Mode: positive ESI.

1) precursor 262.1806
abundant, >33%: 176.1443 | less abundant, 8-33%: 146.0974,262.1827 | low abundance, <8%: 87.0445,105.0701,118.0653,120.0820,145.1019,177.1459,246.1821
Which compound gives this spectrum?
Ion C16H24NO2+, likely [M+H]+ of C16H23NO2; structure open. Elutes at 226 s.
Peak formulas, by exact mass: 87.0445 C4H7O2+ | 105.0701 C8H9+ | 118.0653 C8H8N+ | 120.0820 C8H10N+ | 145.1019 C11H13+ | 146.0974 C10H12N+ | 176.1443 C12H18N+ | 262.1827 precursor

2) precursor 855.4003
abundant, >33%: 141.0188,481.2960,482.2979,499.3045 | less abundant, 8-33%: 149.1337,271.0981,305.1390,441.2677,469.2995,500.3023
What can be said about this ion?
Best ion formula, uncertain: C42H63O18+. Elutes at 250 s.
Peak formulas, by exact mass: 141.0188 C6H5O4+ | 149.1337 C11H17+ | 271.0981 C16H15O4+ | 305.1390 C17H21O5+ | 441.2677 C27H37O5+ | 469.2995 C29H41O5+ | 481.2960 C30H41O5+ | 500.3023 C26H44O9+•

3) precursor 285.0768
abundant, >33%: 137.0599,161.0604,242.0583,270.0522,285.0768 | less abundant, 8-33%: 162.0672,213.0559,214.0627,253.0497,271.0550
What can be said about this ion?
Ion C16H13O5+, likely [M+H]+ of C16H12O5; structure open. Elutes at 243 s.

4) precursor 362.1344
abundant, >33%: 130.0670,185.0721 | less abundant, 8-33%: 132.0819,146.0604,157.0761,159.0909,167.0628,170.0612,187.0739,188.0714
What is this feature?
Low-mass fragments fit 132.0819 C9H10N+. Elutes at 249 s.

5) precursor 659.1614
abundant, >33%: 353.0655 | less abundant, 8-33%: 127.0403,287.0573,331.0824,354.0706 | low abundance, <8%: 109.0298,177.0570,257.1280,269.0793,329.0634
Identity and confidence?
Likely Rutarensin, COc1cc2cc(Oc3ccc4ccc(=O)oc4c3)c(=O)oc2cc1OC1OC(COC(=O)CC(C)(O)CC(=O)O)C(O)C(O)C1O or a close isomer (C31H30O16, [M+H]+). Elutes at 248 s.

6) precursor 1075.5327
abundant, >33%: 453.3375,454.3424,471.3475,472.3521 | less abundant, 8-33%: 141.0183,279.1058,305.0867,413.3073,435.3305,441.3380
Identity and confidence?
Ion C52H83O23+, likely [M+H]+ of C52H82O23; structure open. Elutes at 245 s.

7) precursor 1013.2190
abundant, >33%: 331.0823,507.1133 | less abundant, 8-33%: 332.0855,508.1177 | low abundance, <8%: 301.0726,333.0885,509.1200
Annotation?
Composition C46H45O26+; not identified further. Elutes at 225 s.

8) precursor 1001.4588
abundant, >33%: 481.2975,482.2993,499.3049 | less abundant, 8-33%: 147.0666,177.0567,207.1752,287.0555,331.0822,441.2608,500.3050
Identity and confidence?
Best ion formula, uncertain: C48H73O22+. Elutes at 247 s.
Peak formulas, by exact mass: 147.0666 C6H11O4+ | 177.0567 C10H9O3+ | 207.1752 C14H23O+ | 287.0555 C15H11O6+ | 331.0822 C17H15O7+ | 441.2608 C34H33+ | 481.2975 C30H41O5+ | 499.3049 C37H39O+

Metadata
Species: Ceratotherium simum simum
Instrument: maXis
Study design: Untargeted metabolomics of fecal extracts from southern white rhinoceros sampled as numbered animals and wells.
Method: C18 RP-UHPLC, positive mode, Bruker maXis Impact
Material: feces
Extract: methanol
Title: SD Zoo - TheWilds - Maxis
Tags: Rhino, fecal
